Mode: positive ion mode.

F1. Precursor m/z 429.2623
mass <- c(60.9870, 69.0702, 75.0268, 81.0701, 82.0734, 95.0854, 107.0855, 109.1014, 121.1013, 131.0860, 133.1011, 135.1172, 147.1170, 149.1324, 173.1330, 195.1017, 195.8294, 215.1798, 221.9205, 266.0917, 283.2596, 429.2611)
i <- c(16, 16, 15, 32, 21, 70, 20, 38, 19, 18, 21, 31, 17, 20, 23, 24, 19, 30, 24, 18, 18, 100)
annotation <- c(NA, "C5H9+", NA, "C6H9+", NA, "C7H11+", "C8H11+", "C8H13+", "C9H13+", "C10H11+", "C10H13+", "C10H15+", "C11H15+", "C11H17+", "C13H17+", "C11H15O3+", NA, "C16H23+", NA, NA, NA, "C26H37O5+ precursor")
Interpretation: Tentative composition C26H37O5+. Estimated probability 0.56. It comes off at 340 s.

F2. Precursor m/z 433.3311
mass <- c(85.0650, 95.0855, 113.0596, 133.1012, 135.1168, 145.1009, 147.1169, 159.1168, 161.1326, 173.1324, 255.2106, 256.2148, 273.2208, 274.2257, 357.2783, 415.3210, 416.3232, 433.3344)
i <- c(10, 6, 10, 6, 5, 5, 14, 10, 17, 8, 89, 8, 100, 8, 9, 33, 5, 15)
annotation <- c("C5H9O+", "C7H11+", "C6H9O2+", "C10H13+", "C10H15+", "C11H13+", "C11H15+", "C12H15+", "C12H17+", "C13H17+", "C19H27+ (loss of C8H18O4)", NA, "C19H29O+ (loss of C8H16O3)", NA, "C24H37O2+ (loss of C3H8O2)", "C27H43O3+ (loss of H2O)", NA, "C27H45O4+ precursor")
Interpretation: [M+H]+ of C27H44O4; a weak lead is Barbourgenin, CC1C2C(CC3C4CCC5CC(O)CCC5(C)C4CCC32C)OC12CCC(CO)CO2 or something close to it. Estimated probability 0.50. It comes off at 343 s.

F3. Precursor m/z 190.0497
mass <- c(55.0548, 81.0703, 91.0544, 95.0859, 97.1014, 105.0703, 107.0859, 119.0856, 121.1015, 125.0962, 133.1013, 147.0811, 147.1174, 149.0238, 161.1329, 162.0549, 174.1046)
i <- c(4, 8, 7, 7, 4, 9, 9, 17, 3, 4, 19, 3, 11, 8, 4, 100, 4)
annotation <- c(NA, NA, "C7H7+ (loss of C3HNO3)", NA, NA, NA, NA, NA, NA, NA, NA, NA, NA, "C8H5O3+ (loss of C2H3N)", NA, "C9H8NO2+ (loss of CO)", NA)
Interpretation: Tentatively Kynurenic acid, O=C(O)c1cc(=O)c2ccccc2[nH]1 (C10H7NO3, [M+H]+). Estimated probability 0.55. It comes off at 338 s.
Ranked candidates for C10H7NO3 [M+H]+: Kynurenic acid, O=C(O)c1cc(=O)c2ccccc2[nH]1, p=55%; none of these, p=45%

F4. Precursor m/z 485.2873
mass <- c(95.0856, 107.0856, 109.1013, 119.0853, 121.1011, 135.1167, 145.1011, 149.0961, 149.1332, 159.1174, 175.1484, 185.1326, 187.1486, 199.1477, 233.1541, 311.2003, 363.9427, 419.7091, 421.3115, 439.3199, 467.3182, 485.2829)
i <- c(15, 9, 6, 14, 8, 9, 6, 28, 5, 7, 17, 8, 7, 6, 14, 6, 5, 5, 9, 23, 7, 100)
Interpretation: Small ions: 159.1174 C12H15+, 149.1332 C11H17+, 149.0961 C10H13O+, 145.1011 C11H13+, 135.1167 C10H15+, 121.1011 C9H13+, 119.0853 C9H11+, 109.1013 C8H13+, 107.0856 C8H11+, 95.0856 C7H11+. It comes off at 340 s.

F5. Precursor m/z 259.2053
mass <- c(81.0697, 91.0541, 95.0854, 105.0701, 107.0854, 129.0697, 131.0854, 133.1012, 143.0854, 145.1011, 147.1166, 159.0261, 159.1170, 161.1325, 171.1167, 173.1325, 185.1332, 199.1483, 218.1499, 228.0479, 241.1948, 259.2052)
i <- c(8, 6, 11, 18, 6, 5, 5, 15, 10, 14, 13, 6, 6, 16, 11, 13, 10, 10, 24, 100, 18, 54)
annotation <- c("C6H9+ (loss of C12H18O)", "C7H7+ (loss of C11H20O)", "C7H11+ (loss of C11H16O)", "C8H9+ (loss of C10H18O)", "C8H11+ (loss of C10H16O)", "C10H9+ (loss of C8H18O)", "C10H11+ (loss of C8H16O)", "C10H13+ (loss of C8H14O)", "C11H11+ (loss of C7H16O)", "C11H13+ (loss of C7H14O)", "C11H15+ (loss of C7H12O)", NA, "C12H15+ (loss of C6H12O)", "C12H17+ (loss of C6H10O)", "C13H15+ (loss of C5H12O)", "C13H17+ (loss of C5H10O)", "C14H17+ (loss of C4H10O)", "C15H19+ (loss of C3H8O)", NA, NA, "C18H25+ (loss of H2O)", "C18H27O+ precursor")
Interpretation: Composition C18H27O+; not identified further. Estimated probability 1.00. It comes off at 337 s.

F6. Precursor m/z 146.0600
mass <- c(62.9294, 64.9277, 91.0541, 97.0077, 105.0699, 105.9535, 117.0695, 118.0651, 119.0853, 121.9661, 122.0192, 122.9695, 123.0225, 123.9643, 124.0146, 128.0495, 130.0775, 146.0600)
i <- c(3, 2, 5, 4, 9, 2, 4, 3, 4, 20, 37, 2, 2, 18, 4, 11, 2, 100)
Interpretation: Composition C9H8NO+; not identified further. It comes off at 337 s.

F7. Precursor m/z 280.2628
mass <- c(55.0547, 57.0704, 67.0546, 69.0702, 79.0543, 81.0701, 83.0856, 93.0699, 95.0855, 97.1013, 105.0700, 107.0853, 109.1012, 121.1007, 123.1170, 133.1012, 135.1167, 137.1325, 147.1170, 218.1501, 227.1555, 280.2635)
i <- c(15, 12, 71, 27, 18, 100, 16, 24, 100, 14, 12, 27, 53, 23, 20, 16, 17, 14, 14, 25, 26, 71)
annotation <- c("C4H7+", "C4H9+", "C5H7+", "C5H9+", "C6H7+", "C6H9+ (loss of C12H25NO)", "C6H11+ (loss of C12H23NO)", "C7H9+ (loss of C11H25NO)", "C7H11+ (loss of C11H23NO)", "C7H13+ (loss of C11H21NO)", "C8H9+ (loss of C10H25NO)", "C8H11+ (loss of C10H23NO)", "C8H13+ (loss of C10H21NO)", "C9H13+ (loss of C9H21NO)", "C9H15+ (loss of C9H19NO)", "C10H13+ (loss of C8H21NO)", "C10H15+ (loss of C8H19NO)", "C10H17+ (loss of C8H17NO)", "C11H15+ (loss of C7H19NO)", NA, NA, "C18H34NO+ precursor")
Interpretation: Tentative composition C18H34NO+. Estimated probability 0.74. It comes off at 336 s.

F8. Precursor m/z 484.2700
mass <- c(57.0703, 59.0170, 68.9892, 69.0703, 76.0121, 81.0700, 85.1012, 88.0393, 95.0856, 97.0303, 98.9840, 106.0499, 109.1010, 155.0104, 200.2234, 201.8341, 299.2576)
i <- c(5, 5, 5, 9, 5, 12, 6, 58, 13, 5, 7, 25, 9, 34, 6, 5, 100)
annotation <- c("C4H9+", NA, NA, "C5H9+", NA, "C6H9+", "C6H13+", "C3H6NO2+", "C7H11+", NA, "H4O4P+", "C3H8NO3+", "C8H13+", "C3H8O5P+", NA, NA, "C18H35O3+ (loss of C3H8NO6P)")
Interpretation: Tentatively the lipid LPS 15:0 (C21H42NO9P, [M+H]+). Estimated probability 0.63. It comes off at 343 s.

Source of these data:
Source: Mus musculus
Mass spectrometer: Q Exactive
Study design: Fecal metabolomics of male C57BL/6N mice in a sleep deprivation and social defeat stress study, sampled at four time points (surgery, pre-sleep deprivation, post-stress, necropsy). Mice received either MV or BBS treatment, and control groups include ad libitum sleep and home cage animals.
Treatment: MV
Time: necropsy
Sleep: sleep deprivation
Material: stool
Extract: methanol-water (1:1)
Method: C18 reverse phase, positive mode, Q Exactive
Latitude and longitude as deposited: 42.06 N, 87.67 W
Strain: C57BL/6N
Study: ONR Primary - Stool
